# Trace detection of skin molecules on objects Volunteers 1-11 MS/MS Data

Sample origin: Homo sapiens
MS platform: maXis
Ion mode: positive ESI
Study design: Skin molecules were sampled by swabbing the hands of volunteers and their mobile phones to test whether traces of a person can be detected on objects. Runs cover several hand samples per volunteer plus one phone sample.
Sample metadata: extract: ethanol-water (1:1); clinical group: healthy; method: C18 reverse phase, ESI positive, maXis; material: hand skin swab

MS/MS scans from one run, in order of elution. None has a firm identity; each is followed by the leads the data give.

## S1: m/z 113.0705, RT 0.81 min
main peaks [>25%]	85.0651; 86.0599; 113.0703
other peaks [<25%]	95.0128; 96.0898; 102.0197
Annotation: Low-mass fragments fit 86.0599 C4H8NO+, 85.0651 C5H9O+.

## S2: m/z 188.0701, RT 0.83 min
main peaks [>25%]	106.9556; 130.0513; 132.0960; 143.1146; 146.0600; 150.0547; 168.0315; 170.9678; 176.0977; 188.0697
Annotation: No annotation.

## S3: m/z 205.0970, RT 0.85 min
main peaks [>25%]	146.0603 [C9H8NO+ loss of C2H5NO]; 188.0717 [C11H10NO2+ loss of NH3]; 205.0985 [C11H13N2O2+ (precursor)]
other peaks [<25%]	120.0862; 132.0792; 144.0767; 147.0647; 159.0911 [C10H11N2+ tryptophan immonium]; 170.0672; 189.0737
Annotation: Likely Tryptophan, NC(Cc1c[nH]c2ccccc12)C(=O)O (C11H12N2O2, [M+H]+). Class: Indoles and derivatives.
Chance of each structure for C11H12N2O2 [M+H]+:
  Tryptophan, NC(Cc1c[nH]c2ccccc12)C(=O)O 0.87
  not listed 0.13

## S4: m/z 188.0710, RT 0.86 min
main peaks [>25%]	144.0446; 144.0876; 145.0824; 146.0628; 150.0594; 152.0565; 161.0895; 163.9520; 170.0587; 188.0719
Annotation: Tentative composition C11H10NO2+. This scan alone may not settle the call. Some main peaks are unassigned, so the spectrum may be mixed.

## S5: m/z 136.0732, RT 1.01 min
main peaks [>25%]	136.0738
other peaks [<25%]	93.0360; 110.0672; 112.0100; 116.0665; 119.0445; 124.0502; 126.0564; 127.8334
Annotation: Mass differences fit NH3 to 119.0445, HF to 116.0665.

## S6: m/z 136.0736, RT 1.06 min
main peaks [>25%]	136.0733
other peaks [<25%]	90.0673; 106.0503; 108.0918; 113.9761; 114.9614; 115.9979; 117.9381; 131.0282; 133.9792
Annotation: Tentative composition C6H11NNaO+. Another ion of the same compound would help confirm this.

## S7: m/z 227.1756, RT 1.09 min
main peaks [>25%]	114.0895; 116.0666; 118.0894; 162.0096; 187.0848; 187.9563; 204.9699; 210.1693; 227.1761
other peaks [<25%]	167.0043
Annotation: Tentative composition C12H23N2O2+. This scan alone may not settle the call. Some main peaks are unassigned, so the spectrum may be mixed.

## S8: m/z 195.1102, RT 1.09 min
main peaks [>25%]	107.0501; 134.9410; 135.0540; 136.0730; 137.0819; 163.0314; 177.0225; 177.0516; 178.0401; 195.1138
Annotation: Not annotated.

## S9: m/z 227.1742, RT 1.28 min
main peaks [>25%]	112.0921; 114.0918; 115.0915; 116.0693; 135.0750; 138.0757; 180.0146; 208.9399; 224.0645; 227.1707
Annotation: The ion at 114.0918 would be the monomer if this is a proton-bound dimer. Low-mass fragments fit 114.0918 C6H12NO+.

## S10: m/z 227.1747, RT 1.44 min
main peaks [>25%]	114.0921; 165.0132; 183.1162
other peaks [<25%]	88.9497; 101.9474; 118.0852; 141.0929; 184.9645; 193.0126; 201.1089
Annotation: The ion at 114.0921 would be the monomer if this is a proton-bound dimer. Low-mass fragments fit 118.0852 C5H12NO2+, 114.0921 C6H12NO+.

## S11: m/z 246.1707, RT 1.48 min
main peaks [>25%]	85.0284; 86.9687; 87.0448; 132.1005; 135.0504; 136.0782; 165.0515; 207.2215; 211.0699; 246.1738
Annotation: Low-mass fragments fit 87.0448 C4H7O2+, 85.0284 C4H5O2+.

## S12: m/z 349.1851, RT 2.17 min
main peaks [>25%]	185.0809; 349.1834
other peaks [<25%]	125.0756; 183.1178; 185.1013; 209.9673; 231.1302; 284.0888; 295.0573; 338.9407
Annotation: Tentative composition C14H30NaO8+. Another ion of the same compound would help confirm this. Some main peaks are unassigned, so the spectrum may be mixed.

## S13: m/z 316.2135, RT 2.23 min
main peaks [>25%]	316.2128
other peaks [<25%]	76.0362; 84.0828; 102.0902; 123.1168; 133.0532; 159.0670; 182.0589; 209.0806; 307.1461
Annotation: Tentative composition C16H30NO5+.

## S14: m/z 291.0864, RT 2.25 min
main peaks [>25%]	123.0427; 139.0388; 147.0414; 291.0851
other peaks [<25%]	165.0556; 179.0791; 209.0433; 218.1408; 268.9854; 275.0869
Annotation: Tentative composition C13H16NaO6+.

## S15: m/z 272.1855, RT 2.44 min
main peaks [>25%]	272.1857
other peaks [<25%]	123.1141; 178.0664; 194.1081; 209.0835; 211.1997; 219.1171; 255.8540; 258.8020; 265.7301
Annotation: No confident match or formula.

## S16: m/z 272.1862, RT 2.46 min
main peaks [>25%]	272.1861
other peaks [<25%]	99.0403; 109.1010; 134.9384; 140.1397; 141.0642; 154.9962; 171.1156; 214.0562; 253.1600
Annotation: Low-mass fragments fit 109.1010 C8H13+.

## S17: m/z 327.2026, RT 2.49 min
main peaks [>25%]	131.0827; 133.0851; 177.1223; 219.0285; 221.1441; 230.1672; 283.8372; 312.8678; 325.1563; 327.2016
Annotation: Tentative composition C14H31O8+. This scan alone may not settle the call. Some main peaks are unassigned, so the spectrum may be mixed.

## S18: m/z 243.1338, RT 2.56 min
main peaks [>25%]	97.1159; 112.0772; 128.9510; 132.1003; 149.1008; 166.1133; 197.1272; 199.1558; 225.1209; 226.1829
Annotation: Mass differences fit H2O to 225.1209, CH2O2 to 197.1272.

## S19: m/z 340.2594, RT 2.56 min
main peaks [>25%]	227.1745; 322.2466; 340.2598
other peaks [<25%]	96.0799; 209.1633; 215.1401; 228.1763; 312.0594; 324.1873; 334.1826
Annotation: Mass differences fit H2O to 322.2466.

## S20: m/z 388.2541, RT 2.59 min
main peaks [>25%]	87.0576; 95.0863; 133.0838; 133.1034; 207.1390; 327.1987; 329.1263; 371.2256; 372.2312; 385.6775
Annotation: Mass differences fit NH3 to 371.2256. Low-mass fragments fit 95.0863 C7H11+.

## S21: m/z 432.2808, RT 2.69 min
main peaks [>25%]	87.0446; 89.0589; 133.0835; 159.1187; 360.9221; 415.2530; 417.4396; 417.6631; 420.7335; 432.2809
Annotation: Tentative composition C18H42NO10+. This spectrum alone may not be enough to confirm it. Some main peaks are unassigned, so the spectrum may be mixed.

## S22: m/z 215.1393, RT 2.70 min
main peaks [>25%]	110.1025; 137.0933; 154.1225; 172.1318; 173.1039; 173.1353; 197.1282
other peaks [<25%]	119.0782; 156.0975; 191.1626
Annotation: Mass differences fit HNCO to 172.1318.

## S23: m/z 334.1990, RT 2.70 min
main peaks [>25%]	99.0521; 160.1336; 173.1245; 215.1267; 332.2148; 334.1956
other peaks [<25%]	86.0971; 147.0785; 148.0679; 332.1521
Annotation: Low-mass fragments fit 160.1336 C8H18NO2+, 86.0971 C5H12N+.

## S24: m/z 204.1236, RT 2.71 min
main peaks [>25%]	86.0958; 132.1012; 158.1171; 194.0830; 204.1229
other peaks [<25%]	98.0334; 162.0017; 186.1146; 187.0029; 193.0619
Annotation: Tentative composition C9H18NO4+.

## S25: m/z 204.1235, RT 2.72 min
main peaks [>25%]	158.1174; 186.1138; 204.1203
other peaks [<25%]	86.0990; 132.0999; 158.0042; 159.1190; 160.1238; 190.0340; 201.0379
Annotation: Tentative composition C9H18NO4+. This scan alone may not settle the call. Some main peaks are unassigned, so the spectrum may be mixed.

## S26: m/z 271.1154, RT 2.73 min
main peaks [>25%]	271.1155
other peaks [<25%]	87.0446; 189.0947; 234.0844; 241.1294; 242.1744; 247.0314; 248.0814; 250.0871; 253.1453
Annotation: Low-mass fragments fit 87.0446 C4H7O2+.

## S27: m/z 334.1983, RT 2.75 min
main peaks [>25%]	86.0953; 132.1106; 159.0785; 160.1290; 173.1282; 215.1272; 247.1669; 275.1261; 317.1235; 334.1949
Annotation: Low-mass fragments fit 86.0953 C5H12N+.

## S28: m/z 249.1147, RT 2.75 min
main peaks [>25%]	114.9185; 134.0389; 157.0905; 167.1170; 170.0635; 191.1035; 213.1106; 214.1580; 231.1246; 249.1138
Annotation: Tentative composition C14H17O4+. Some main peaks are unassigned, so the spectrum may be mixed.

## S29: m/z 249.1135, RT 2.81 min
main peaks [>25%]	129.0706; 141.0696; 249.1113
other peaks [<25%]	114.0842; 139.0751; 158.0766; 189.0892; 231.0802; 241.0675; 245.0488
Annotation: Tentative composition C14H17O4+. Some main peaks are unassigned, so the spectrum may be mixed.

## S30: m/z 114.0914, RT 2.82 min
main peaks [>25%]	86.0594 [C4H8NO+ loss of C2H4]; 114.0910 [C6H12NO+ (precursor)]
other peaks [<25%]	96.0759
Annotation: Likely formula C6H11NO ([M+H]+, ion C6H12NO+). This scan alone may not settle the call.
Chance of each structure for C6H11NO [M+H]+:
  1-Ethyl-2-pyrrolidinone, CCN1CCCC1=O 0.11
  not listed 0.89

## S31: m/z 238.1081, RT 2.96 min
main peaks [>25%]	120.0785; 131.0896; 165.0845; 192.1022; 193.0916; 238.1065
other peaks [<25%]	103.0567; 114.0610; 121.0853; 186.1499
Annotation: [M+H]+ of C12H15NO4; a weak lead is N-lactoyl-phenylalanine, CC(O)C(=O)NC(Cc1ccccc1)C(=O)O or something close to it.

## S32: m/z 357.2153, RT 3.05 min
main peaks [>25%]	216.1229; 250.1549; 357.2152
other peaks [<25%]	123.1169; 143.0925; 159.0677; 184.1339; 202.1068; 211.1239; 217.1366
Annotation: Low-mass fragments fit 123.1169 C9H15+.

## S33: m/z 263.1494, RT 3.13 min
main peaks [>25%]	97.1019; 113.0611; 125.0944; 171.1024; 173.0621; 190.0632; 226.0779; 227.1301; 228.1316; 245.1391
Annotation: Tentative composition C12H23O6+. This scan alone may not settle the call. Some main peaks are unassigned, so the spectrum may be mixed.

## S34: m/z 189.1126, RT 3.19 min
main peaks [>25%]	125.0958 [C8H13O+ loss of CH2O2 + H2O]; 171.1025 [C9H15O3+ loss of H2O]; 172.1034; 189.1128 [C9H17O4+ (precursor)]
other peaks [<25%]	83.0863 [C6H11+ loss of C3H6O4]; 97.1011 [C7H13+ loss of C2H4O4]; 107.0883; 153.0929; 163.9975; 178.0397
Annotation: Likely formula C9H16O4 ([M+H]+, ion C9H17O4+).
Chance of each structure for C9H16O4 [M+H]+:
  Azelaic acid, O=C(O)CCCCCCCC(=O)O 0.35
  not listed 0.65
